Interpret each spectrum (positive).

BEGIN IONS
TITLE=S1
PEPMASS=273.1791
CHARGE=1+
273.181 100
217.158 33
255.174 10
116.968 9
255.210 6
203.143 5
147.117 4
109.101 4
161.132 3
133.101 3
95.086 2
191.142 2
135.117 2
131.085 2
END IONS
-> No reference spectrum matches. No formula scored well. By mass alone: 135.117 C10H15+, 109.101 C8H13+, 95.086 C7H11+. Observed at 1177 s.

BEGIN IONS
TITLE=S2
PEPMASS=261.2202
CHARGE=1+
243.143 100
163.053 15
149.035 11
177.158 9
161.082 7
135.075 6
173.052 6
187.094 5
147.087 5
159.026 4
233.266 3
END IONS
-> The ion is C18H29O+. This scan alone may not settle the call. Some main peaks are unassigned, so the spectrum may be mixed. Observed at 1182 s.

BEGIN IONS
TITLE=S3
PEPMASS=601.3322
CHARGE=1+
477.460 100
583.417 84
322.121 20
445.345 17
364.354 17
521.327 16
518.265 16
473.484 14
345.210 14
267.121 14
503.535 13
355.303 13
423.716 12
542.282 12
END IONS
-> Tentative composition C27H54O12P+. Another ion of the same compound would help confirm this. Observed at 1186 s.

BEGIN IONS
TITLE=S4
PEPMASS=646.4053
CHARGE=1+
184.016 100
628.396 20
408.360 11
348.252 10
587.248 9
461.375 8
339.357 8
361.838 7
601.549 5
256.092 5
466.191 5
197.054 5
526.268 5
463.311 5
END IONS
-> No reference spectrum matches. Ranked ion formulas (unconfirmed): C33H61NO9P+ 0.96. The first would be C33H60NO9P as [M+H]+. Assuming C33H61NO9P+: assigned ions: 628.396 C33H59NO8P+, 461.375 C26H54O4P+, 408.360 C22H51NO3P+, 348.252 C21H34NO3+, 184.016 C7H7NO3P+. Precursor loses H2O to 628.396. Observed at 1189 s.

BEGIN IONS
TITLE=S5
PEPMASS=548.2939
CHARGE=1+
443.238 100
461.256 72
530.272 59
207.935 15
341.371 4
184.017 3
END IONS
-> The ion is C24H48NNaO9P+. This scan alone may not settle the call. Observed at 1192 s.

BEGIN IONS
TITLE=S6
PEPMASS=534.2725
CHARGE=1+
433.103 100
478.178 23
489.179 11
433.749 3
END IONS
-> Tentative composition C34H36N3O3+. This scan alone may not settle the call. Some main peaks are unassigned, so the spectrum may be mixed. Observed at 1204 s.

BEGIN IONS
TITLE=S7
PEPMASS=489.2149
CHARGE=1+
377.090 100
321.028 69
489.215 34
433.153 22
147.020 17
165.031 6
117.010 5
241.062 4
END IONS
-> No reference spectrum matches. Ranked ion formulas (unconfirmed): C23H39O7P2+ 0.30. Precursor loses C4H8 to 433.153. Observed at 1206 s.

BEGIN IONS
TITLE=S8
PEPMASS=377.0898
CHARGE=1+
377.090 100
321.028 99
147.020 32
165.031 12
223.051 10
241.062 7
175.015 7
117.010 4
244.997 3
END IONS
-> Reads as metal adduct ion. Confidence 0.66. Observed at 1208 s.

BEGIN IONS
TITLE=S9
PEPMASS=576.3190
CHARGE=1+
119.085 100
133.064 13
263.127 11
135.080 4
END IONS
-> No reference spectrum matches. Ranked ion formulas (unconfirmed): C24H50NO14+ 0.41. By mass alone: 119.085 C9H11+. Observed at 1216 s.

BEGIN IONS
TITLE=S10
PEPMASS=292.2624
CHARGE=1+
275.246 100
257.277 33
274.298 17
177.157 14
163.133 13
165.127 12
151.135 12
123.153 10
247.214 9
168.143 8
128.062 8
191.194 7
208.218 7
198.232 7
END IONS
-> Tentative composition C19H34NO+. Some main peaks are unassigned, so the spectrum may be mixed. Observed at 1221 s.

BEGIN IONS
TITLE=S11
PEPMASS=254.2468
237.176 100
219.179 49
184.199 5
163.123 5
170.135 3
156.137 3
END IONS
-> The ion is C16H32NO+. This scan alone may not settle the call. Some main peaks are unassigned, so the spectrum may be mixed. Observed at 1226 s.

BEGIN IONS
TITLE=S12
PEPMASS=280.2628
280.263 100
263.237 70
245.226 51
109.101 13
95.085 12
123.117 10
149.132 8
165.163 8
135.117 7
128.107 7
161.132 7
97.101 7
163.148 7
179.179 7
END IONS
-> Ion C18H34NO+, likely [M+H]+ of C18H33NO; structure open. Likely class: Fatty Acyls. Confidence 0.88. Observed at 1230 s.
Peaks:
95.085: C7H11+ loss of C11H23NO
97.101: C7H13+ loss of C11H21NO
109.101: C8H13+ loss of C10H21NO
123.117: C9H15+ loss of C9H19NO
128.107: C7H14NO+ loss of C11H20
135.117: C10H15+ loss of C8H19NO
149.132: C11H17+ loss of C7H17NO
163.148: C12H19+ loss of C6H15NO
165.163: C12H21+ loss of C6H13NO
179.179: C13H23+ loss of C5H11NO
245.226: C18H29+ loss of H2O + NH3
263.237: C18H31O+ loss of NH3
280.263: precursor

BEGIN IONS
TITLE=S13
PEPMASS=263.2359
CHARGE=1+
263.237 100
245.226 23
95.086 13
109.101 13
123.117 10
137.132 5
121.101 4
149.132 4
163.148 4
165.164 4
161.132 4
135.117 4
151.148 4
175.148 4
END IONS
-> Probably FA 18:2, C18H32O2, as [M+H-H2O]+. Confidence 0.72. Observed at 1236 s.
Peaks:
95.086: C7H11+ loss of C11H20O
109.101: C8H13+ loss of C10H18O
121.101: C9H13+ loss of C9H18O
123.117: C9H15+ loss of C9H16O
135.117: C10H15+ loss of C8H16O
137.132: C10H17+ loss of C8H14O
149.132: C11H17+ loss of C7H14O
151.148: C11H19+ loss of C7H12O
161.132: C12H17+ loss of C6H14O
163.148: C12H19+ loss of C6H12O
165.164: C12H21+ loss of C6H10O
175.148: C13H19+ loss of C5H12O
245.226: C18H29+ loss of H2O
263.237: precursor

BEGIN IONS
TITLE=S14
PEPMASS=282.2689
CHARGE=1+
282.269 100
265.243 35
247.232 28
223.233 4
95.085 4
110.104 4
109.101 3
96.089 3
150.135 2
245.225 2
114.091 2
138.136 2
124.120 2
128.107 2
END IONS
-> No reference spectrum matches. No formula scored well. Precursor loses NH3 to 265.243, H2O + NH3 to 247.232. Observed at 1241 s.

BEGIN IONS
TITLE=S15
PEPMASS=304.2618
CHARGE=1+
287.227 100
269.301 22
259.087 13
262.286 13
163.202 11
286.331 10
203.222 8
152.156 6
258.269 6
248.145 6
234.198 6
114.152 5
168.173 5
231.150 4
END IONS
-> Tentative composition C20H34NO+. Observed at 1243 s.

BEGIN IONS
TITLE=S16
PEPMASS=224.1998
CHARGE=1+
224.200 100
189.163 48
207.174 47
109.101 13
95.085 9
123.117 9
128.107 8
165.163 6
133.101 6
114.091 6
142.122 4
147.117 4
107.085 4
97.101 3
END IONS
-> A weak lead: FA 14:2 amide, C14H25NO, [M+H]+. Confidence 0.72. Observed at 1245 s.
Peaks:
95.085: C7H11+ loss of C7H15NO
97.101: C7H13+ loss of C7H13NO
107.085: C8H11+ loss of C6H15NO
109.101: C8H13+ loss of C6H13NO
114.091: C6H12NO+ loss of C8H14
123.117: C9H15+ loss of C5H11NO
128.107: C7H14NO+ loss of C7H12
142.122: C8H16NO+ loss of C6H10
147.117: C11H15+ loss of C3H11NO
165.163: C12H21+ loss of C2H5NO
189.163: C14H21+ loss of H2O + NH3
207.174: C14H23O+ loss of NH3
224.200: precursor

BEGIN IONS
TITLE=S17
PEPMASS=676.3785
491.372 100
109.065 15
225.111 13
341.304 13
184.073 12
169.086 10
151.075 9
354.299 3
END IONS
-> A weak lead: PS 27:3;O, C33H58NO11P, [M+H]+. Confidence 0.84. Observed at 1264 s.
Peaks:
109.065: C7H9O+
151.075: C9H11O2+
169.086: C9H13O3+
184.073: C5H15NO4P+
225.111: C12H17O4+
341.304: C21H41O3+
491.372: C30H51O5+ loss of C3H8NO6P

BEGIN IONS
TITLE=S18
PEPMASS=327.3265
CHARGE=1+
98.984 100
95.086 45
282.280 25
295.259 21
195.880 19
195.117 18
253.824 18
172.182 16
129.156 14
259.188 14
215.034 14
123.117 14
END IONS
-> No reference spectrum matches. No formula scored well. By mass alone: 123.117 C9H15+, 95.086 C7H11+. Observed at 1269 s.

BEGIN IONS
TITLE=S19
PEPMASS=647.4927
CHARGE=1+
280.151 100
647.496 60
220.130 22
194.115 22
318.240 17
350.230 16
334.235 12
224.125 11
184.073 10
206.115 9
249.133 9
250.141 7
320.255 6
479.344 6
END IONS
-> Tentative composition C36H68N2NaO6+. This scan alone may not settle the call. Confidence 0.74. Observed at 1270 s.
Peaks:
194.115: C9H17NNaO2+
206.115: C10H17NNaO2+
220.130: C11H19NNaO2+
224.125: C10H19NNaO3+
249.133: C11H21O6+
250.141: C12H21NNaO3+
280.151: C13H23NNaO4+
318.240: C18H33NNaO2+
320.255: C18H35NNaO2+
334.235: C18H33NNaO3+
350.230: C18H33NNaO4+
479.344: C25H48N2NaO5+ loss of C11H20O
647.496: precursor

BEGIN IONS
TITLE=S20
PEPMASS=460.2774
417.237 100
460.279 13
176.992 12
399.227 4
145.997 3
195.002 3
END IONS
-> A weak lead: LPE O-16:1, C21H44NO6P, [M+Na]+. Confidence 0.54. Observed at 1271 s.
Peaks:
176.992: C3H7NaO5P+
399.227: C19H37NaO5P+ loss of C2H7NO
417.237: C19H39NaO6P+ loss of C2H5N
460.279: precursor

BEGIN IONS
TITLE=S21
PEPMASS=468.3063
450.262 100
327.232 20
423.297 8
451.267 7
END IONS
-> Tentative composition C22H47NO7P+. This scan alone may not settle the call. Some main peaks are unassigned, so the spectrum may be mixed. Observed at 1283 s.

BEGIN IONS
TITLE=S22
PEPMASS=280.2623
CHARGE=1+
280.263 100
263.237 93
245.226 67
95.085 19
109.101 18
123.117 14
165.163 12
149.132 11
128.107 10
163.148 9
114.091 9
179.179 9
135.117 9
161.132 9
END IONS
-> A weak lead: FA 18:2 amide, C18H33NO, [M+H]+. Confidence 0.68. Observed at 1294 s.
Peaks:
95.085: C7H11+ loss of C11H23NO
109.101: C8H13+ loss of C10H21NO
114.091: C6H12NO+ loss of C12H22
123.117: C9H15+ loss of C9H19NO
128.107: C7H14NO+ loss of C11H20
135.117: C10H15+ loss of C8H19NO
149.132: C11H17+ loss of C7H17NO
163.148: C12H19+ loss of C6H15NO
165.163: C12H21+ loss of C6H13NO
179.179: C13H23+ loss of C5H11NO
245.226: C18H29+ loss of H2O + NH3
263.237: C18H31O+ loss of NH3
280.263: precursor

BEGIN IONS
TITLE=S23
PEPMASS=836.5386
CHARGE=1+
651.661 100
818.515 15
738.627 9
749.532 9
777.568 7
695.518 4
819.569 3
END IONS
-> The ion is C46H79NO10P+. This scan alone may not settle the call. Some main peaks are unassigned, so the spectrum may be mixed. Observed at 1296 s.

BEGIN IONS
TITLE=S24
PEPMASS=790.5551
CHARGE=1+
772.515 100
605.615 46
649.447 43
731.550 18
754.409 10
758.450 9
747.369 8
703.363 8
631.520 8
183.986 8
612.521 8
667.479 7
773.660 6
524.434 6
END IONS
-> Tentative composition C42H81NO10P+. This scan alone may not settle the call. Observed at 1298 s.

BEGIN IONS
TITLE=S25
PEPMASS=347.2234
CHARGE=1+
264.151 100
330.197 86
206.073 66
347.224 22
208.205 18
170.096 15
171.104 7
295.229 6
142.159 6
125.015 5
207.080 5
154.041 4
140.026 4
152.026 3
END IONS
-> Tentative composition C21H32ClN2+. Confidence 0.66. Observed at 1298 s.
Peaks:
125.015: C7H6Cl+
140.026: C7H7ClN+
142.159: C9H20N+
154.041: C8H9ClN+ loss of C13H23N
170.096: C12H12N+ loss of C9H20ClN
206.073: C12H13ClN+ loss of C9H19N
208.205: C14H26N+ loss of C7H6ClN
264.151: C16H23ClN+ loss of C5H9N
330.197: C21H29ClN+ loss of NH3
347.224: precursor

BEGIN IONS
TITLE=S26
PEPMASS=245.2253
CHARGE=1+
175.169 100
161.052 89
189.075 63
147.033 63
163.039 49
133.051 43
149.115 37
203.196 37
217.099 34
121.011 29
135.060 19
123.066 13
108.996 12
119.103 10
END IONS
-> The ion is C18H29+. This scan alone may not settle the call. Some main peaks are unassigned, so the spectrum may be mixed. Observed at 1302 s.

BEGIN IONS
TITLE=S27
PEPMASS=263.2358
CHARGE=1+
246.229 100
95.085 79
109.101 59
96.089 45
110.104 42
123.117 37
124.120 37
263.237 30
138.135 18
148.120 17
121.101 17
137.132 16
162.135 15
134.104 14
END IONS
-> The ion is C18H31O+. Some main peaks are unassigned, so the spectrum may be mixed. Observed at 1303 s.

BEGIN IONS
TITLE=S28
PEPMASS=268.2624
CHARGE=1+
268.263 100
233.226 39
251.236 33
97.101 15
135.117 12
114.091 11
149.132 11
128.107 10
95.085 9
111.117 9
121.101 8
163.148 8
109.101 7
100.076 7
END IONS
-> A weak lead: FA 17:1 amide, C17H33NO, [M+H]+. Confidence 0.54. Observed at 1305 s.
Peaks:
95.085: C7H11+ loss of C10H23NO
97.101: C7H13+ loss of C10H21NO
100.076: C5H10NO+ loss of C12H24
109.101: C8H13+ loss of C9H21NO
111.117: C8H15+ loss of C9H19NO
114.091: C6H12NO+ loss of C11H22
121.101: C9H13+ loss of C8H21NO
128.107: C7H14NO+ loss of C10H20
135.117: C10H15+ loss of C7H19NO
233.226: C17H29+ loss of H2O + NH3
251.236: C17H31O+ loss of NH3
268.263: precursor

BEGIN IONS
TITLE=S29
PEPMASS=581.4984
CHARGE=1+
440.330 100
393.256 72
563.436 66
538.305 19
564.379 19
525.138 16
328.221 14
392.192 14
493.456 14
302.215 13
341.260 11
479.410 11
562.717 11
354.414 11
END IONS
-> Tentative composition C36H66N2NaO2+. Another ion of the same compound would help confirm this. Observed at 1306 s.

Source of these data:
Species: Mus musculus
MS platform: LTQ Orbitrap Velos
Study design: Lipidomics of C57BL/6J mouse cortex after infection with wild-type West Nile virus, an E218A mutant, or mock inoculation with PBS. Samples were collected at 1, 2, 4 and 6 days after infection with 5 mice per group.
Run details: treatment: West Nile virus E218A mutant; strain: C57BL/6J; extract: MPLEx chloroform/methanol, lipid phase; time: 1 days; material: brain cortex; method: LC-MS/MS lipidomics, positive mode, C18 150 mm
Project: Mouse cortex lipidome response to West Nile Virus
